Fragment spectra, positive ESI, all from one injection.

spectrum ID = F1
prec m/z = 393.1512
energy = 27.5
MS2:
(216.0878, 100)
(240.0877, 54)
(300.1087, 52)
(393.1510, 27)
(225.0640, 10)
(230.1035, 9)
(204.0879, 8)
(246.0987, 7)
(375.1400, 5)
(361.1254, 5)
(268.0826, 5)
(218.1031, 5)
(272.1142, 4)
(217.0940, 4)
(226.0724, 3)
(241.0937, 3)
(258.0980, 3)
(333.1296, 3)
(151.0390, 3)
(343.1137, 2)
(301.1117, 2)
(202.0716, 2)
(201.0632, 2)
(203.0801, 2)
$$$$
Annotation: [M+H]+ of C16H20N6O6; best candidate, uncertain: COC(=O)NC(C(=O)OC)C(O)Cc1c(C)nc2n(C)c3nc[nH]c3c(=O)n12. Class: Carboxylic acids and derivatives. (p = 0.66).
Possible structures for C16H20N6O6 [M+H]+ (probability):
- COC(=O)NC(C(=O)OC)C(O)Cc1c(C)nc2n(C)c3nc[nH]c3c(=O)n12: 0.66
- COC(=O)NC(CC(O)c1c(C)nc2n(C)c3nc[nH]c3c(=O)n12)C(=O)OC (in silico): 0.03
- none of these: 0.31

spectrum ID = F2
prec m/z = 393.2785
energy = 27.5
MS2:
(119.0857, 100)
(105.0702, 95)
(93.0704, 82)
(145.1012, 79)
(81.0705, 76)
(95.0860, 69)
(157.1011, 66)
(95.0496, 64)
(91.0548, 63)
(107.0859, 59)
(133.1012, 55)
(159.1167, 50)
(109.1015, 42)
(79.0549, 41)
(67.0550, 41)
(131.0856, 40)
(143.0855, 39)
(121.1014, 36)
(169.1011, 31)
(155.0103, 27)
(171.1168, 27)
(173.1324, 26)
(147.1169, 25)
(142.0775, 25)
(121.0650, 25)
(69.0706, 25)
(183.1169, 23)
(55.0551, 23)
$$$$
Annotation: C27H37O2+; most likely C27H36O2 as [M+H]+. No structure assigned. Class: Prenol lipids. (p = 0.74).
Possible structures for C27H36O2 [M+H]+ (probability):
- 3-hydroxy-10'-apo-alpha-carotenal, CC(C=CC=O)=CC=CC=C(C)C=CC=C(C)C=CC1C(C)=CC(O)CC1(C)C: 0.37
- none of these: 0.63

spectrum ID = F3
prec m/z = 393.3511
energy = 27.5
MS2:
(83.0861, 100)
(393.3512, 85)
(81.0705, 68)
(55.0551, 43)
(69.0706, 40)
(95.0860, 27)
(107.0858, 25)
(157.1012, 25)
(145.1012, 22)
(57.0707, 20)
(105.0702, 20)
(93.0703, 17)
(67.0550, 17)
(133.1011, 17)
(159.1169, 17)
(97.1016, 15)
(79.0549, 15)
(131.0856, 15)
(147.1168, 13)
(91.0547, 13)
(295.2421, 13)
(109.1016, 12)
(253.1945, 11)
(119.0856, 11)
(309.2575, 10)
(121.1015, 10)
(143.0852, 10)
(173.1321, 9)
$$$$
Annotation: Best ion formula, uncertain: C29H45+. (p = 0.83).
Possible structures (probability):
- 7alpha-Hydroxystigmasterol, CCC(C=CC(C)C1CCC2C3C(O)C=C4CC(O)CCC4(C)C3CCC12C)C(C)C as [M+H-2H2O]+: 0.08
- CCC(C=CC(C)C1CCC2C3C=CC4=CC=CCC4(C)C3CCC12C)C(C)C as [M+H]+: 0.05
- CCC(C=CC(C)C1CCC2C3CC=C4CC(O)CC(O)C4(C)C3CCC12C)C(C)C as [M+H-2H2O]+: 0.05
- none of these: 0.82

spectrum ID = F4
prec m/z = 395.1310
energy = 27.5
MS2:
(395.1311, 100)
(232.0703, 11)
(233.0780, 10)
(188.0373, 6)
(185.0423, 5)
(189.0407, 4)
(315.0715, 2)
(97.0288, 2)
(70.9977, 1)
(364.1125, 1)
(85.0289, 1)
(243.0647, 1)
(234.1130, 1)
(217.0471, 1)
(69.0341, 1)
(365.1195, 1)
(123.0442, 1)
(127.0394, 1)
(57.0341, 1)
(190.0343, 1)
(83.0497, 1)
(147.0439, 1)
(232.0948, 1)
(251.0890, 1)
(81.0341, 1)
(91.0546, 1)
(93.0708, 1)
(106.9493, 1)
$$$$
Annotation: Mass differences fit C6H10O5 to 233.0780. [M+Na]+ of C17H24O9; probably Syringin, COc1cc(C=CCO)cc(OC)c1OC1OC(CO)C(O)C(O)C1O or a near isomer. (p = 0.78).
Possible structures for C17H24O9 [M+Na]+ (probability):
- Syringin, COc1cc(C=CCO)cc(OC)c1OC1OC(CO)C(O)C(O)C1O: 0.78
- C=CC(O)c1cc(OC)c(OC2OC(CO)C(O)C(O)C2O)c(OC)c1: 0.05
- none of these: 0.17

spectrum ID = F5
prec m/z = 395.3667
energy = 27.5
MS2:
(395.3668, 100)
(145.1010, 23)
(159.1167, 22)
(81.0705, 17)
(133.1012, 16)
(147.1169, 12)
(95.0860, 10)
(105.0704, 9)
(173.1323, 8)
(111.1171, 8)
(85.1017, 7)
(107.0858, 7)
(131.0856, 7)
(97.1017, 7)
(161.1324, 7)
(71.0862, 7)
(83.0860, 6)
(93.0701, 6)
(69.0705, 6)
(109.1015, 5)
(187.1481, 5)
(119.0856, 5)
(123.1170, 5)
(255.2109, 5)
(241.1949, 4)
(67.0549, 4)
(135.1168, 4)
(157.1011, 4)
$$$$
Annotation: C29H47+; most likely C29H50O2 as [M+H-2H2O]+. No structure assigned. Class: Steroids and steroid derivatives. (p = 0.86).

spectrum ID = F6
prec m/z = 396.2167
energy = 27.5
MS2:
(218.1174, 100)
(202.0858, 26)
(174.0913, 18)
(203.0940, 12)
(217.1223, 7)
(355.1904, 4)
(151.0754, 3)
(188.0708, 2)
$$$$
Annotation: Best ion formula, uncertain: C24H30NO4+. (p = 0.88).

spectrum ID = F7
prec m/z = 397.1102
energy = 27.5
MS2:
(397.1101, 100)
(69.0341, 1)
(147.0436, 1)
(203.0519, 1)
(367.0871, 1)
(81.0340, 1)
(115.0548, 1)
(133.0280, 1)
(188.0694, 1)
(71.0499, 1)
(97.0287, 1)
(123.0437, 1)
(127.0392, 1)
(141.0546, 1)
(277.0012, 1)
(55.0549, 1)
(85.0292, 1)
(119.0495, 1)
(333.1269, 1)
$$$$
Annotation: Best ion formula, uncertain: C16H22NaO10+. (p = 0.84).

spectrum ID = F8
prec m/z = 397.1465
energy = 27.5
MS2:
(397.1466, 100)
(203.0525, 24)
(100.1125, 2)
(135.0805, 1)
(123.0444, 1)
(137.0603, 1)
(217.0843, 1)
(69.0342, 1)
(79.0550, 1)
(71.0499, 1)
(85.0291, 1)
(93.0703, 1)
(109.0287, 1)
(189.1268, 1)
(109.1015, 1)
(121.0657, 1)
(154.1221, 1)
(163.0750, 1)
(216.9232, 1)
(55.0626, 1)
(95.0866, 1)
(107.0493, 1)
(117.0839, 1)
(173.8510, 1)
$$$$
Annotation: Best ion formula, uncertain: C17H26NaO9+. (p = 0.79).

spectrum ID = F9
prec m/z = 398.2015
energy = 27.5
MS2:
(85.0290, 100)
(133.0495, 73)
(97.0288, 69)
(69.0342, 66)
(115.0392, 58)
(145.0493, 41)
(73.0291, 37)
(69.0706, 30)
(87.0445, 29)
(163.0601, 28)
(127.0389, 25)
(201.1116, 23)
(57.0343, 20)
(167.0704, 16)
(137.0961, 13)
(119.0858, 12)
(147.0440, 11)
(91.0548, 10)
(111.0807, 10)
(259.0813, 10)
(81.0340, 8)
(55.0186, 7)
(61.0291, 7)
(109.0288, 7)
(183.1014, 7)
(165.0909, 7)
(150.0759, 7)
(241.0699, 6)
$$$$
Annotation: Tentatively C=C(C)CCOC1OC(COC2OCC(O)C(O)C2O)C(O)C(O)C1O or a related isomer (C16H28O10, [M+NH4]+). Class: Fatty Acyls. (p = 0.52).

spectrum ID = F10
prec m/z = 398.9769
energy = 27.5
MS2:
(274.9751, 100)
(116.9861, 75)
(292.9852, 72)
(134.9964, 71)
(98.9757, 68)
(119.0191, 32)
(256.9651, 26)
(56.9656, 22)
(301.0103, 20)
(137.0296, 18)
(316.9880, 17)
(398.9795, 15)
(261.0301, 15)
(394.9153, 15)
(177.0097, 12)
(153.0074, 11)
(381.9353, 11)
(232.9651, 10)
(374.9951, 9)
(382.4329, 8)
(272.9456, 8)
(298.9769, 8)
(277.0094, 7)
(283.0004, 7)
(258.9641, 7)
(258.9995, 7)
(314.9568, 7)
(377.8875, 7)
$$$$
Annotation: Likely inorganic or metal-containing ion. (p = 0.80).

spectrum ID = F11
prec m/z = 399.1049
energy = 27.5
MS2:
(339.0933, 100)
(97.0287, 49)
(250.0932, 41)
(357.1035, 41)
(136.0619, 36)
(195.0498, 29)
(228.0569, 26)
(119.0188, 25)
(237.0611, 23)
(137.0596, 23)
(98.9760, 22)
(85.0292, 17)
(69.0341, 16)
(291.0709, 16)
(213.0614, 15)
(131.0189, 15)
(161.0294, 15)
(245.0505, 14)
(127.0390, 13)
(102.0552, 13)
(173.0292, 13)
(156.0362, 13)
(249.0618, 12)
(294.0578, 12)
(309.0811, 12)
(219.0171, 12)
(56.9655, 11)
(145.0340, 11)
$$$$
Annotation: Fragments with one fitting formula: 136.0619 C5H6N5+, 127.0390 C6H7O3+, 102.0552 C4H8NO2+, 97.0287 C5H5O2+. No formula scored well. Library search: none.

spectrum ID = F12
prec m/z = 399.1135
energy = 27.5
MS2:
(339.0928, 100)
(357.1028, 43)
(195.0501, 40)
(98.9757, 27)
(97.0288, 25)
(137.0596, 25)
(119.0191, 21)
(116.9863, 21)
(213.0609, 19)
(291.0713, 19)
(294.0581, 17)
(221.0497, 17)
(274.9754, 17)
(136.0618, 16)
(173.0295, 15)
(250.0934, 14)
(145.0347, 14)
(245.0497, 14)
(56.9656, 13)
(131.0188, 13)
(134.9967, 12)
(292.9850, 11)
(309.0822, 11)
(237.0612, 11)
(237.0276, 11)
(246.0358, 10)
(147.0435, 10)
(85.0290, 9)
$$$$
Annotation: Mass differences fit C2H2O to 357.1028, C2H4O2 to 339.0928, C6H10O5 to 237.0612. Fragments with one fitting formula: 136.0618 C5H6N5+, 97.0288 C5H5O2+, 85.0290 C4H5O2+. No formula scored well. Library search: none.

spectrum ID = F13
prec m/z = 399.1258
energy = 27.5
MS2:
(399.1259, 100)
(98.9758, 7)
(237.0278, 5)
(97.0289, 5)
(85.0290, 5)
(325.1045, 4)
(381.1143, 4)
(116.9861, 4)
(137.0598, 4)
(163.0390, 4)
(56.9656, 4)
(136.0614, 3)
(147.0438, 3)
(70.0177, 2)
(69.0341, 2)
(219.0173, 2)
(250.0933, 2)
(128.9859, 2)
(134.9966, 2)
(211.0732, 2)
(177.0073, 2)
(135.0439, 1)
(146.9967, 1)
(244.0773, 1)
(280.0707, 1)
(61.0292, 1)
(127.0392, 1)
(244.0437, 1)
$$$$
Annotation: Fragments with one fitting formula: 136.0614 C5H6N5+, 127.0392 C6H7O3+, 97.0289 C5H5O2+, 85.0290 C4H5O2+, 69.0341 C4H5O+. No formula scored well. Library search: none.

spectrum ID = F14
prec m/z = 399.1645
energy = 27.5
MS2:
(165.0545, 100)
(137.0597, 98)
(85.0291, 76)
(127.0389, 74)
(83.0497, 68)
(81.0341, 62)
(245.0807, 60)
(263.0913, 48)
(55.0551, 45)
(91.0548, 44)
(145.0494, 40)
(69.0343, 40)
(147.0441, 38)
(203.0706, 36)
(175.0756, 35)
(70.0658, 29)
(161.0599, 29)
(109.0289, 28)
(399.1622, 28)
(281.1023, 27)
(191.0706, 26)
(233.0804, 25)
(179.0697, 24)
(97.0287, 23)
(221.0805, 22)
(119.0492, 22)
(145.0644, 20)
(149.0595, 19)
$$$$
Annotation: Fragments with one fitting formula: 127.0389 C6H7O3+, 109.0289 C6H5O2+, 91.0548 C7H7+, 83.0497 C5H7O+, 81.0341 C5H5O+. No formula scored well. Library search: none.

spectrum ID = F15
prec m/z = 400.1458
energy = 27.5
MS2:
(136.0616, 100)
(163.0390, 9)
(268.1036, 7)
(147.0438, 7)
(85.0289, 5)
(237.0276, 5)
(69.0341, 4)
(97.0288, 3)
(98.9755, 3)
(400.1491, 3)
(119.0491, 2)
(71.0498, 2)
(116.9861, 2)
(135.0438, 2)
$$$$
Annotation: Tentatively Nc1ncnc2c1ncn2C1OC(COC2OC(CO)C(O)C2O)C(O)C1O or a related isomer (C15H21N5O8, [M+H]+). Class: Purine nucleosides. (p = 0.50).
Possible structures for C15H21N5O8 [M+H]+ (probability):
- Nc1ncnc2c1ncn2C1OC(COC2OC(CO)C(O)C2O)C(O)C1O: 0.34
- Nc1ncnc2c1ncn2C1OC(CO)C(OC2OC(CO)C(O)C2O)C1O: 0.18
- Nc1ncnc2c1ncn2C1OC(CO)C(O)C1OC1OC(CO)C(O)C1O: 0.11
- Nc1ncnc2c1ncn2C1OC(COC2OCC(O)C(O)C2O)C(O)C1O: 0.04
- OCC1OC(Nc2ncnc3c2ncn3C2OC(CO)C(O)C2O)C(O)C1O: 0.04
- none of these: 0.29

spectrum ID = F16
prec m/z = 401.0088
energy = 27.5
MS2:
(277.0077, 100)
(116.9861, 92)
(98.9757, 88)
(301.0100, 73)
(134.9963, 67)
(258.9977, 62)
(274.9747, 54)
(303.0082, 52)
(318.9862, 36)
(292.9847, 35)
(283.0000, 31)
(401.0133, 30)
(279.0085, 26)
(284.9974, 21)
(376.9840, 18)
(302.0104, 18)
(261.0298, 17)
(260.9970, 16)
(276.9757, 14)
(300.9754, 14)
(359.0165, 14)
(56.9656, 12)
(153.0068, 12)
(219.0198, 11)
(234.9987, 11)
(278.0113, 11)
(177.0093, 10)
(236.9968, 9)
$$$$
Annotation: Likely calcium adduct ion: CaC13H15NO9S+. (p = 0.72).

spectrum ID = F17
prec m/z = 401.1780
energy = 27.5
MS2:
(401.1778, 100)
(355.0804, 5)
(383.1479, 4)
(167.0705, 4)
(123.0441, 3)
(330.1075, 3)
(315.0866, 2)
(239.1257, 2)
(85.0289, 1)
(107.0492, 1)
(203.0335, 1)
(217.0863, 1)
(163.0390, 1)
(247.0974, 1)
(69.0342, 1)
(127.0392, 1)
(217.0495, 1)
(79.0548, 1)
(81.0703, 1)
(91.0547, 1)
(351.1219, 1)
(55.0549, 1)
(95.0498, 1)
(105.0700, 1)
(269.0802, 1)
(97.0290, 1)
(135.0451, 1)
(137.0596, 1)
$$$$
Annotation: Mass differences fit C6H10O5 to 239.1257. Fragments with one fitting formula: 167.0705 C9H11O3+, 127.0392 C6H7O3+, 123.0441 C7H7O2+, 107.0492 C7H7O+, 85.0289 C4H5O2+. No formula scored well. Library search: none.

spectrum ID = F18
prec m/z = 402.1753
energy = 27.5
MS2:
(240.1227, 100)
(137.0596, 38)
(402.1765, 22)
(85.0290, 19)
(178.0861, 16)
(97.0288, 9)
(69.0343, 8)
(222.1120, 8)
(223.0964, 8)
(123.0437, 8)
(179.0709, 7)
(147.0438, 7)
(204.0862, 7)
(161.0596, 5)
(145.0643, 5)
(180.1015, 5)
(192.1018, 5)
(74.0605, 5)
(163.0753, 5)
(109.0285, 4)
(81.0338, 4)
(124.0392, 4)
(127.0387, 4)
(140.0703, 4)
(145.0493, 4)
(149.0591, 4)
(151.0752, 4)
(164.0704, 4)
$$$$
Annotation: Mass differences fit C6H10O5 to 240.1227. C18H28NO9+; most likely C18H27NO9 as [M+H]+. No structure assigned. (p = 0.87).

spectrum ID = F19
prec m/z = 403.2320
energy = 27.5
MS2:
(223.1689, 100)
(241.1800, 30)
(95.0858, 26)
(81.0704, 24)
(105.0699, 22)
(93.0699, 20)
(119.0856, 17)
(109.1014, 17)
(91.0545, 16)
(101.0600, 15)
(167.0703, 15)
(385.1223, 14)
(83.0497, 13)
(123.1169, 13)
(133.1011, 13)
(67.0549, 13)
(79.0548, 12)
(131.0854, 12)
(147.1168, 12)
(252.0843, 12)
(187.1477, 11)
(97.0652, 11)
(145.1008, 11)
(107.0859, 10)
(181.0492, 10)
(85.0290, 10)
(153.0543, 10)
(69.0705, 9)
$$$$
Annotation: Mass differences fit C6H10O5 to 241.1800, C6H12O6 to 223.1689. C20H35O8+; most likely C20H34O8 as [M+H]+. No structure assigned. (p = 0.82).

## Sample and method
Source given for the study: Cinnamomum camphora
Mass spectrometer: Q Exactive
Dataset: Reference metabolome of Cinnamomum camphora, several tissues, redundant spectra removed
